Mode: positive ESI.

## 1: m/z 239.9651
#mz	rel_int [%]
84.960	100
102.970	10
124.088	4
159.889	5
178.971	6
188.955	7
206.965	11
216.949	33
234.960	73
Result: Reads as inorganic or metal-containing ion. RT 3.8 min.

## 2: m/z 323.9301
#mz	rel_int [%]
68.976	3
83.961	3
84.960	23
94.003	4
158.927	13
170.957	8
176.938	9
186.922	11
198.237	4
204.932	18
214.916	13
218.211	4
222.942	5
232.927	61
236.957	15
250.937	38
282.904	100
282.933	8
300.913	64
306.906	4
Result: Reads as inorganic or metal-containing ion. RT 3.8 min.

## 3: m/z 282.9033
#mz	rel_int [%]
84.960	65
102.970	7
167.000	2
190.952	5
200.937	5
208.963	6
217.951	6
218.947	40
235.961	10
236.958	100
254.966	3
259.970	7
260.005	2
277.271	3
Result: Reads as inorganic or metal-containing ion. RT 3.8 min.

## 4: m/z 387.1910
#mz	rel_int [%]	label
57.070	15	C4H9+
71.049	17	C4H7O+
83.049	25	C5H7O+
101.059	9	C5H9O2+
147.115	2
175.015	98
227.045	6	C12H7N2O3+
231.077	11	C12H11N2O3+
275.067	17	C13H11N2O5+
318.903	5
331.129	100	C17H19N2O5+ (loss of C4H8)
332.133	4
336.913	5
346.896	6
364.907	9
387.191	55	C21H27N2O5+ (precursor)
Result: Tentative composition C21H27N2O5+. RT 3.8 min.

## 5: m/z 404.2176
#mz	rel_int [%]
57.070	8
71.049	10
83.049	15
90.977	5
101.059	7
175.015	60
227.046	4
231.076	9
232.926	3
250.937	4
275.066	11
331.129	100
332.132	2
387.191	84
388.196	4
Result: Reads as metal adduct ion. RT 3.8 min.

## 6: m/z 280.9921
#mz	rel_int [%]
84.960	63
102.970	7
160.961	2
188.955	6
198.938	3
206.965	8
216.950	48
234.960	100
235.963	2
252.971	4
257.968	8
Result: Reads as inorganic or metal-containing ion. RT 3.8 min.

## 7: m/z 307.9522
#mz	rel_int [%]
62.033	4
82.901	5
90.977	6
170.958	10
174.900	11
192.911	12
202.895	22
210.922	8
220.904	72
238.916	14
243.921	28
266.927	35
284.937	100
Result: Reads as inorganic or metal-containing ion. RT 3.8 min.

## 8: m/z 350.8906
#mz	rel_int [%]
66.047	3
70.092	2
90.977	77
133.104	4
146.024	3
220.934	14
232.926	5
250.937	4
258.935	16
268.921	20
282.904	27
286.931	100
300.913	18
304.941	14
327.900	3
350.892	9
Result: Reads as inorganic or metal-containing ion. RT 3.8 min.

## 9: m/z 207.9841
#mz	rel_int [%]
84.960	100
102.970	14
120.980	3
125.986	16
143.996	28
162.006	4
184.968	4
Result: Reads as inorganic or metal-containing ion. RT 3.8 min.

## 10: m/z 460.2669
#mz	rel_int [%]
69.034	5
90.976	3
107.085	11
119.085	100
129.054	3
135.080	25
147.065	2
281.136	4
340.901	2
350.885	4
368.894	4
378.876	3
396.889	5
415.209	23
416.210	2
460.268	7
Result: Losses from the precursor: C2H7N to 415.209. Tentative formulas, best first: C26H38NO6+, score 0.18. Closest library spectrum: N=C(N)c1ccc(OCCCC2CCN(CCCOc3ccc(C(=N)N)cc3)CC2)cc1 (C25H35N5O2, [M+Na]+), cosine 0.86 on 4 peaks; too weak to name it. RT 3.8 min.

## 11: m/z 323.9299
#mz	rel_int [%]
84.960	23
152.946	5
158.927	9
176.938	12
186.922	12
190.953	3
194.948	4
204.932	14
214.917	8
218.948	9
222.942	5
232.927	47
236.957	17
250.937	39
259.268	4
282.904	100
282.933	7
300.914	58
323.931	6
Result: Reads as inorganic or metal-containing ion. RT 3.8 min.

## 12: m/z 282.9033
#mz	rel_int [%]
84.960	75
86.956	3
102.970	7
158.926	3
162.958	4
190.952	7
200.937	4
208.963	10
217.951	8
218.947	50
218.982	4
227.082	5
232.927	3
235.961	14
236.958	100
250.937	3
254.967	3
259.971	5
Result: Reads as inorganic or metal-containing ion. RT 3.8 min.

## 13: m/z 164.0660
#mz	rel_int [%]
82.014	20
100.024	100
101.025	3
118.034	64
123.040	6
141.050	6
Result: Reads as magnesium adduct ion (MgC6H10N3O+). RT 3.8 min.

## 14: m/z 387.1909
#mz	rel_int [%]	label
57.070	13	C4H9+
71.049	12	C4H7O+
83.049	18	C5H7O+
101.060	10	C5H9O2+
138.857	3
146.069	3
149.161	3
158.984	3
175.015	79
216.769	4
227.047	4	C12H7N2O3+
231.077	8	C12H11N2O3+
232.927	7
275.066	15	C13H11N2O5+
276.192	3
300.893	4
304.069	4
318.903	33
328.884	5
331.129	100	C17H19N2O5+ (loss of C4H8)
331.167	6	C18H23N2O4+ (loss of C3H4O)
336.914	30
340.884	5
346.898	48
358.894	8
364.908	51
382.919	9
387.191	50	C21H27N2O5+ (precursor)
Result: Tentative composition C21H27N2O5+. A better scan would help confirm this. RT 3.8 min.

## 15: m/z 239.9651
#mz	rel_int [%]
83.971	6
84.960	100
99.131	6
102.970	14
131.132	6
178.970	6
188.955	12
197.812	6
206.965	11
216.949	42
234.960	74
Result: Reads as inorganic or metal-containing ion. RT 3.8 min.

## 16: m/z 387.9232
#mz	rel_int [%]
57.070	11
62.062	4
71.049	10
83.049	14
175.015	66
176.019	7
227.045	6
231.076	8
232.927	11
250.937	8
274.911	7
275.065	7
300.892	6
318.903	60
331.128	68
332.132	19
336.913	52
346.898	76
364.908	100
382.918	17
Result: Reads as inorganic or metal-containing ion. RT 3.8 min.

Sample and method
Method: positive mode LC-MS, Q Exactive
Run type: pooled QC
Project: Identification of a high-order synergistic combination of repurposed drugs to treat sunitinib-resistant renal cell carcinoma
Keywords: cancer cells
